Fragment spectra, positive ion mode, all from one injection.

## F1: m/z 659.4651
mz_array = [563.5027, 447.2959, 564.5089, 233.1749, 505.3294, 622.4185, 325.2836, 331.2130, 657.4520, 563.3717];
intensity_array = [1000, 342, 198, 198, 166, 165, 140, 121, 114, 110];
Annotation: Tentatively the lipid PA 33:2 (C36H67O8P, [M+H]+). It comes off at 532 s.
Fragment ions: m/z 233.1749 C12H25O4+; m/z 505.3294 C26H50O7P+ (loss of C10H18O); m/z 563.3717 C29H56O8P+ (loss of C7H12); m/z 563.5027 C36H67O4+ (loss of HO4P)

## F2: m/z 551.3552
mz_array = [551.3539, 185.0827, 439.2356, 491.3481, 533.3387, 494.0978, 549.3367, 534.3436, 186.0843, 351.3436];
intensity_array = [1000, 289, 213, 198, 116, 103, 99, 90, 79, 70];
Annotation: Ion formula probably C29H52NaO8+. A better scan would help confirm this. It comes off at 533 s.

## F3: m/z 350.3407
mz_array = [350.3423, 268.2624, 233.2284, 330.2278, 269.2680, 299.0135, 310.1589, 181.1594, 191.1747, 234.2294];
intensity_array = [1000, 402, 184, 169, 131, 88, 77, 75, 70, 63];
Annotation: Ion formula probably C23H44NO+. A better scan would help confirm this. It comes off at 536 s.

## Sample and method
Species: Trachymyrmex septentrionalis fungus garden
Instrument: maXis
Sample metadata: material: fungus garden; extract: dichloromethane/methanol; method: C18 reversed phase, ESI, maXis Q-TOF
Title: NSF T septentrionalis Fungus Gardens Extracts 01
